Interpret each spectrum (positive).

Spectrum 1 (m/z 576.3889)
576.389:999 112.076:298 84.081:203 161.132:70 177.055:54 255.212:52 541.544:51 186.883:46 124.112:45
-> Tentative composition C33H54NO7+. Estimated probability 0.76. Eluted at 124 s.
Annotated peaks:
  576.389 C33H54NO7+ (precursor)
  255.212 C19H27+
  177.055 C10H9O3+
  161.132 C12H17+
  124.112 C8H14N+
  112.076 C6H10NO+
  84.081 C5H10N+

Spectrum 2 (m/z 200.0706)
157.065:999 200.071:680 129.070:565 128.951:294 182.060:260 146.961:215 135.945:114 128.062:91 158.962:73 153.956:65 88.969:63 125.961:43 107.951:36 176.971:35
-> Tentative composition C12H10NO2+. The call may need more than this one scan. Estimated probability 0.84. Eluted at 130 s.
Annotated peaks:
  200.071 C12H10NO2+ (precursor)
  182.060 C12H8NO+ (H2O lost)
  157.065 C11H9O+ (HNCO lost)
  129.070 C10H9+ (C2HNO2 lost)

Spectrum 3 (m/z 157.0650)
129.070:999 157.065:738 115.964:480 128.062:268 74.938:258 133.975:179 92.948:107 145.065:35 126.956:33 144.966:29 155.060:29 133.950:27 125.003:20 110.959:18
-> Tentative composition C11H9O+. Estimated probability 0.66. Eluted at 130 s.
Annotated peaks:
  129.070 C10H9+ (CO lost)
  128.062 C10H8+•

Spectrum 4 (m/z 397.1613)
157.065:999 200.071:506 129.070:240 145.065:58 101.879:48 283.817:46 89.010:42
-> Ranked ion formulas (unconfirmed): C18H25N2O8+, score 0.39. Low-mass fragments fit 129.070 C10H9+. Eluted at 131 s.

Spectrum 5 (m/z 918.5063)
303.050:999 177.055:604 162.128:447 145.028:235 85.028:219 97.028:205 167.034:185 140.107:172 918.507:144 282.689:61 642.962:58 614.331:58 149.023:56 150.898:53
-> Low-mass fragments fit 162.128 C11H16N+, 140.107 C8H14NO+, 97.028 C5H5O2+, 85.028 C4H5O2+. Eluted at 132 s.

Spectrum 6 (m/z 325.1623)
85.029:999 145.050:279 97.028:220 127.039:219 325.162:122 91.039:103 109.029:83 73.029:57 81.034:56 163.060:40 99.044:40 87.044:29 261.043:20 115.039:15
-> Ranked ion formulas (unconfirmed): C15H26NaO6+, score 0.45. Low-mass fragments fit 145.050 C6H9O4+, 127.039 C6H7O3+, 109.029 C6H5O2+, 97.028 C5H5O2+, 91.039 C3H7O3+, 85.029 C4H5O2+, 81.034 C5H5O+, 73.029 C3H5O2+. Eluted at 137 s.

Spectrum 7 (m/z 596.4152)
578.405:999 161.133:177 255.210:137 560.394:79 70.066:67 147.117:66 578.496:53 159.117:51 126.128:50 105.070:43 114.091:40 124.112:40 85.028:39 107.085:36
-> C33H58NO8+; most likely C33H57NO8 as [M+H]+. No structure assigned. Class: Steroids and steroid derivatives. Estimated probability 0.87. Eluted at 139 s.
Possible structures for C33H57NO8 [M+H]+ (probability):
  Jurubin, CC(CCC1(O)OC2CC3C4CCC5CC(N)CCC5(C)C4CCC3(C)C2C1C)COC1OC(CO)C(O)C(O)C1O: 0.14
  CC1CCC2(NC1)OC1CC3C4CCC5CC(OC(O)C(O)C(O)C(O)C(O)CO)CCC5(C)C4CCC3(C)C1C2C (in silico): 0.09
  something else: 0.77
Annotated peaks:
  578.405 C33H56NO7+ (H2O lost)
  560.394 C33H54NO6+ (2 H2O lost)
  255.210 C19H27+
  161.133 C12H17+
  159.117 C12H15+
  147.117 C11H15+
  126.128 C8H16N+
  114.091 C6H12NO+
  105.070 C8H9+
  70.066 C4H8N+

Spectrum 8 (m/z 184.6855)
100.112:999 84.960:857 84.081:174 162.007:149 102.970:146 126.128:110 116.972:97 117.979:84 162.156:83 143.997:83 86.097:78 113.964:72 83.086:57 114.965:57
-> No confident match or formula. Eluted at 141 s.

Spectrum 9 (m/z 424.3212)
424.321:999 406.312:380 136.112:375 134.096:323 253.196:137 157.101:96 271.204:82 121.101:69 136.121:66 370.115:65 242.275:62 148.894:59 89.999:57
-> The ion is C28H42NO2+. Estimated probability 0.99. Eluted at 146 s.
Annotated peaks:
  424.321 C28H42NO2+ (precursor)
  253.196 C19H25+
  157.101 C12H13+
  136.112 C9H14N+
  134.096 C9H12N+

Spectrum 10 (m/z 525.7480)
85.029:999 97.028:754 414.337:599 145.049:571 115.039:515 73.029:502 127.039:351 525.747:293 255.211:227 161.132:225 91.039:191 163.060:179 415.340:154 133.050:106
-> Low-mass fragments fit 161.132 C12H17+, 145.049 C6H9O4+, 133.050 C5H9O4+, 127.039 C6H7O3+, 115.039 C5H7O3+, 97.028 C5H5O2+, 91.039 C3H7O3+, 85.029 C4H5O2+, 73.029 C3H5O2+. Eluted at 148 s.

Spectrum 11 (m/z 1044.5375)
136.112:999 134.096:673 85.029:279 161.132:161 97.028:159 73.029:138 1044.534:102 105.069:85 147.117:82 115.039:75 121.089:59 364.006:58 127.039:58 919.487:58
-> Low-mass fragments fit 161.132 C12H17+, 147.117 C11H15+, 136.112 C9H14N+, 134.096 C9H12N+, 127.039 C6H7O3+, 115.039 C5H7O3+, 105.069 C8H9+, 97.028 C5H5O2+, 85.029 C4H5O2+, 73.029 C3H5O2+. Eluted at 150 s.

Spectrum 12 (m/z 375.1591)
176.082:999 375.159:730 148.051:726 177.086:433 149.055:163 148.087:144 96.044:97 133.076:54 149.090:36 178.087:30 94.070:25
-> Low-mass fragments fit 148.087 C8H10N3+, 133.076 C8H9N2+, 96.044 C5H6NO+. Eluted at 152 s.

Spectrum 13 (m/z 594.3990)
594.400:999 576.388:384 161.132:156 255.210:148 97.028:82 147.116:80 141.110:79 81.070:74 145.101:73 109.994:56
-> Ranked ion formulas (unconfirmed): C33H56NO8+, score 0.77; C31H57NNaO8+, score 0.21. Top candidate: [M+H]+ of C33H55NO8. If C33H56NO8+: fragment formulas: 576.388 C33H54NO7+, 255.210 C19H27+, 161.132 C12H17+, 147.116 C11H15+, 145.101 C11H13+, 97.028 C5H5O2+, 81.070 C6H9+. Precursor loses H2O to 576.388. Eluted at 155 s.

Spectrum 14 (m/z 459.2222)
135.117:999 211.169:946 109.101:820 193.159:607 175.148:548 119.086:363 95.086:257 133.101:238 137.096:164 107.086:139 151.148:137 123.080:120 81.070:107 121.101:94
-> Tentatively CC1=CC(=O)CC(C)(C)C1CCC(C)OC1OC(COC(=O)CC(=O)O)C(O)C(O)C1O or a related isomer (C22H34O10, [M+H]+). Estimated probability 0.52. Eluted at 158 s.
Possible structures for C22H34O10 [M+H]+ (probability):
  CC1=CC(=O)CC(C)(C)C1CCC(C)OC1OC(COC(=O)CC(=O)O)C(O)C(O)C1O: 0.40
  something else: 0.60
Annotated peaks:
  211.169 C13H23O2+
  193.159 C13H21O+
  175.148 C13H19+
  151.148 C11H19+
  137.096 C9H13O+
  135.117 C10H15+
  133.101 C10H13+
  123.080 C8H11O+
  119.086 C9H11+
  109.101 C8H13+
  107.086 C8H11+
  95.086 C7H11+
  81.070 C6H9+

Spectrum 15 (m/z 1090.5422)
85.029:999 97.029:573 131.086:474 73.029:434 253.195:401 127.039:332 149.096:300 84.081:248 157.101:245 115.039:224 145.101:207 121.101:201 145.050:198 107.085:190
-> Low-mass fragments fit 157.101 C12H13+, 149.096 C10H13O+, 145.101 C11H13+, 145.050 C6H9O4+, 131.086 C10H11+, 127.039 C6H7O3+, 115.039 C5H7O3+, 107.085 C8H11+, 97.029 C5H5O2+, 85.029 C4H5O2+, 84.081 C5H10N+, 73.029 C3H5O2+. Eluted at 159 s.

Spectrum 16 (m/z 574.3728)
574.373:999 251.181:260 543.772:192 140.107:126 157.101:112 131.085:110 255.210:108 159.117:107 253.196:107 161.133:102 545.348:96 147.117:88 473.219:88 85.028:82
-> C33H52NO7+; most likely C33H51NO7 as [M+H]+. No structure assigned. This scan alone may not settle the call. Estimated probability 0.86. Eluted at 160 s.
Annotated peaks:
  574.373 C33H52NO7+ (precursor)
  545.348 C32H49O7+ (CH3N lost)
  255.210 C19H27+
  253.196 C19H25+
  161.133 C12H17+
  159.117 C12H15+
  157.101 C12H13+
  147.117 C11H15+
  140.107 C8H14NO+
  131.085 C10H11+
  85.028 C4H5O2+

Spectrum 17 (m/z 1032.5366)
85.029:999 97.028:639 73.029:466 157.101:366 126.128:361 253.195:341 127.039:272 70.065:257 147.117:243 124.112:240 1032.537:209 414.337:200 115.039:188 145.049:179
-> Likely Dehydrotomatine, CC1CCC2(NC1)OC1CC3C4CC=C5CC(OC6OC(CO)C(OC7OC(CO)C(O)C(OC8OCC(O)C(O)C8O)C7OC7OC(CO)C(O)C(O)C7O)C(O)C6O)CCC5(C)C4CCC3(C)C1C2C or a close isomer (C50H81NO21, [M+H]+). Estimated probability 0.86. Eluted at 162 s.
Annotated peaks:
  1032.537 C50H82NO21+ (precursor)
  414.337 C27H44NO2+
  253.195 C19H25+
  157.101 C12H13+
  147.117 C11H15+
  145.049 C6H9O4+
  127.039 C6H7O3+
  126.128 C8H16N+
  124.112 C8H14N+
  115.039 C5H7O3+
  97.028 C5H5O2+
  85.029 C4H5O2+
  73.029 C3H5O2+
  70.065 C4H8N+

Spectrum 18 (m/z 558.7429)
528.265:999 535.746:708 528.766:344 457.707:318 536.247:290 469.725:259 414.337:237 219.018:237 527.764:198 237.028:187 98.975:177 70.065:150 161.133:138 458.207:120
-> Low-mass fragments fit 161.133 C12H17+, 70.065 C4H8N+. Eluted at 162 s.

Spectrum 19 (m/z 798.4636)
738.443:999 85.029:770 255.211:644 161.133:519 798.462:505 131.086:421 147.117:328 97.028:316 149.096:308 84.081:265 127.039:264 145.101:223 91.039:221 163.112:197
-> C41H68NO14+; most likely C41H67NO14 as [M+H]+. No structure assigned. Estimated probability 0.78. Eluted at 164 s.
Annotated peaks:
  798.462 C41H68NO14+ (precursor)
  738.443 C39H64NO12+ (C2H4O2 lost)
  255.211 C19H27+
  163.112 C11H15O+
  161.133 C12H17+
  149.096 C10H13O+
  147.117 C11H15+
  145.101 C11H13+
  131.086 C10H11+
  127.039 C6H7O3+
  97.028 C5H5O2+
  91.039 C3H7O3+
  85.029 C4H5O2+
  84.081 C5H10N+

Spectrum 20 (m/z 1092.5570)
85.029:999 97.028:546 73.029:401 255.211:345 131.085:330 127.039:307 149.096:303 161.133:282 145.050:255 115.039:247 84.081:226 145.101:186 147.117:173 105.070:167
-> Tentative composition C52H86NO23+. Estimated probability 0.53. Eluted at 165 s.
Possible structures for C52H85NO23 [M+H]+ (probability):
  CC(=O)OC1CC(C)CNC12OC1CC3C4CCC5CC(OC6OC(CO)C(OC7OC(CO)C(O)C(OC8OCC(O)C(O)C8O)C7OC7OC(CO)C(O)C(O)C7O)C(O)C6O)CCC5(C)C4CCC3(C)C1C2C: 0.23
  something else: 0.77
Annotated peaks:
  255.211 C19H27+
  161.133 C12H17+
  149.096 C10H13O+
  147.117 C11H15+
  145.101 C11H13+
  145.050 C6H9O4+
  131.085 C10H11+
  127.039 C6H7O3+
  115.039 C5H7O3+
  105.070 C8H9+
  97.028 C5H5O2+
  85.029 C4H5O2+
  84.081 C5H10N+
  73.029 C3H5O2+

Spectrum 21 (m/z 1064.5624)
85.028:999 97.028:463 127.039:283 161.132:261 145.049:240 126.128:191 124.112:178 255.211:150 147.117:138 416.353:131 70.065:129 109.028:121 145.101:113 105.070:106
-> Tentatively CC1CCC2(NC1)OC1CC3C4CCC5CC(OC6OC(CO)C(OC7OC(CO)C(O)C(OC8OC(CO)C(O)C(O)C8O)C7OC7OC(CO)C(O)C(O)C7O)C(O)C6O)CCC5(C)C4CCC3(C)C1C2C or a related isomer (C51H85NO22, [M+H]+). Estimated probability 0.52. Eluted at 165 s.
Annotated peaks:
  416.353 C27H46NO2+
  255.211 C19H27+
  161.132 C12H17+
  147.117 C11H15+
  145.101 C11H13+
  145.049 C6H9O4+
  127.039 C6H7O3+
  126.128 C8H16N+
  124.112 C8H14N+
  109.028 C6H5O2+
  105.070 C8H9+
  97.028 C5H5O2+
  85.028 C4H5O2+
  70.065 C4H8N+

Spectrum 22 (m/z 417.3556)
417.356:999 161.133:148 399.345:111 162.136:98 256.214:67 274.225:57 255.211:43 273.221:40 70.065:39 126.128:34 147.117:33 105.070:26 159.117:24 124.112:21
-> Tentatively Tomatidine, CC1CCC2(NC1)OC1CC3C4CCC5CC(O)CCC5(C)C4CCC3(C)C1C2C (C27H45NO2, [M+H]+). The selected precursor is its M+1 isotope peak. Estimated probability 0.60. Eluted at 166 s.

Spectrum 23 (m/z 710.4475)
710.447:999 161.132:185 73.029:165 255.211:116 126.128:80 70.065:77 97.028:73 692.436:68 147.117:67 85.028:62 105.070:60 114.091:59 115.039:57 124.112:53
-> Tentatively CC1CCC2(NC1)OC1CC3C4CCC5CC(OC6OC(CO)C(OC7OCC(O)C(O)C7O)C(O)C6O)CCC5(C)C4CCC3(C)C1C2C or a related isomer (C38H63NO11, [M+H]+). Estimated probability 0.51. Eluted at 170 s.
Possible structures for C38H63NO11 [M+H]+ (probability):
  CC1CCC2(NC1)OC1CC3C4CCC5CC(OC6OC(CO)C(OC7OCC(O)C(O)C7O)C(O)C6O)CCC5(C)C4CCC3(C)C1C2C: 0.23
  CC1CCC2(NC1)OC1CC3C4CCC5CC(OC6OC(CO)C(O)C(OC7OCC(O)C(O)C7O)C6O)CCC5(C)C4CCC3(C)C1C2C: 0.04
  CC1CCC2(NC1)OC1CC3C4CCC5CC(OC6OC(COC7OCC(O)C(O)C7O)C(O)C(O)C6O)CCC5(C)C4CCC3(C)C1C2C: 0.03
  something else: 0.70
Annotated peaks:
  710.447 C38H64NO11+ (precursor)
  692.436 C38H62NO10+ (H2O lost)
  255.211 C19H27+
  161.132 C12H17+
  147.117 C11H15+
  126.128 C8H16N+
  124.112 C8H14N+
  115.039 C5H7O3+
  114.091 C6H12NO+
  105.070 C8H9+
  97.028 C5H5O2+
  85.028 C4H5O2+
  73.029 C3H5O2+
  70.065 C4H8N+

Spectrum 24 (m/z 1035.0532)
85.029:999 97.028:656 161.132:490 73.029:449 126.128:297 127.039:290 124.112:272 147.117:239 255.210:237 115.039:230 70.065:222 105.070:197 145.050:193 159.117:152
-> Low-mass fragments fit 161.132 C12H17+, 159.117 C12H15+, 147.117 C11H15+, 145.050 C6H9O4+, 127.039 C6H7O3+, 126.128 C8H16N+, 124.112 C8H14N+, 115.039 C5H7O3+, 105.070 C8H9+, 97.028 C5H5O2+, 85.029 C4H5O2+, 73.029 C3H5O2+, 70.065 C4H8N+. Eluted at 171 s.

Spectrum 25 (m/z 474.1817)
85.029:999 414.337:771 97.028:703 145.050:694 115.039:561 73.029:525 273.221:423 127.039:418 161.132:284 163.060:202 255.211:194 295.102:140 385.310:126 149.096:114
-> Low-mass fragments fit 163.060 C6H11O5+, 161.132 C12H17+, 149.096 C10H13O+, 145.050 C6H9O4+, 127.039 C6H7O3+, 115.039 C5H7O3+, 97.028 C5H5O2+, 85.029 C4H5O2+, 73.029 C3H5O2+. Eluted at 171 s.

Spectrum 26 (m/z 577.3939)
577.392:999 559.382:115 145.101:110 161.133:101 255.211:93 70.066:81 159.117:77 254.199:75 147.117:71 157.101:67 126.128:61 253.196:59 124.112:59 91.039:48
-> Precursor loses H2O to 559.382. Low-mass fragments fit 161.133 C12H17+, 159.117 C12H15+, 157.101 C12H13+, 147.117 C11H15+, 145.101 C11H13+, 126.128 C8H16N+, 124.112 C8H14N+, 91.039 C3H7O3+, 70.066 C4H8N+. Eluted at 176 s.

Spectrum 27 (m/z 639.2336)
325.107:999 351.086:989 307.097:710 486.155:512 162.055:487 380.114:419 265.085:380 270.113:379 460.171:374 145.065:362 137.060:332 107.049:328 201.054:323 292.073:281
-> C36H35N2O9+; most likely C36H34N2O9 as [M+H]+. No structure assigned. Estimated probability 0.79. Eluted at 179 s.
Possible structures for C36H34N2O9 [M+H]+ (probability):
  COc1cc(C2Oc3c(OC)cc(C=CC(=O)NC=Cc4ccc(O)cc4)cc3C2C(=O)NCC(O)c2ccc(O)cc2)ccc1O (in silico): 0.15
  something else: 0.85
Annotated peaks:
  486.155 C28H24NO7+
  460.171 C34H22NO+
  380.114 C21H18NO6+
  351.086 C20H15O6+
  325.107 C19H17O5+
  307.097 C19H15O4+
  292.073 C18H12O4+•
  270.113 C16H16NO3+
  265.085 C17H13O3+
  201.054 C12H9O3+
  162.055 C9H8NO2+
  145.065 C10H9O+
  137.060 C8H9O2+
  107.049 C7H7O+

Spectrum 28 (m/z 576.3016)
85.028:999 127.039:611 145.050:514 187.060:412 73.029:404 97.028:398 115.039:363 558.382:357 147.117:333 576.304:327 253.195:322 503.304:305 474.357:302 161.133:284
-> Tentative composition C27H46NO12+. Estimated probability 0.80. Eluted at 190 s.
Annotated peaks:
  576.304 C27H46NO12+ (precursor)
  253.195 C19H25+
  187.060 C8H11O5+
  161.133 C12H17+
  147.117 C11H15+
  145.050 C6H9O4+
  127.039 C6H7O3+
  115.039 C5H7O3+
  97.028 C5H5O2+
  85.028 C4H5O2+
  73.029 C3H5O2+

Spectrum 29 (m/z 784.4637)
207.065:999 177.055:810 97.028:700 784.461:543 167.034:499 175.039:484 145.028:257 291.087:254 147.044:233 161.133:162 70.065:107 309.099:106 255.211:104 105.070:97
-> Tentative composition C44H66NO11+. Estimated probability 0.54. Eluted at 194 s.
Annotated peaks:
  784.461 C44H66NO11+ (precursor)
  309.099 C18H15NO4+•
  291.087 C15H15O6+
  255.211 C19H27+
  207.065 C11H11O4+
  177.055 C10H9O3+
  175.039 C10H7O3+
  167.034 C8H7O4+
  161.133 C12H17+
  147.044 C9H7O2+
  145.028 C9H5O2+
  105.070 C8H9+
  97.028 C5H5O2+
  70.065 C4H8N+

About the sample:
The study covers: Homo sapiens, Solanum lycopersicum
Instrument: Q Exactive
Preparation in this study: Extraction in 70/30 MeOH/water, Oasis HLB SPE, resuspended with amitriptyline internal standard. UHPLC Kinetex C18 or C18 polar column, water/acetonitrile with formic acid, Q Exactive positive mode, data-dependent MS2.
This injection: method: C18-polar chromatography, positive mode, Q Exactive; group: mixture percent fecal 1_fecal 2_tomato_serum: 0_0_75_25; material: mixture of extracts; extract: 70/30 methanol/water, SPE
Dataset: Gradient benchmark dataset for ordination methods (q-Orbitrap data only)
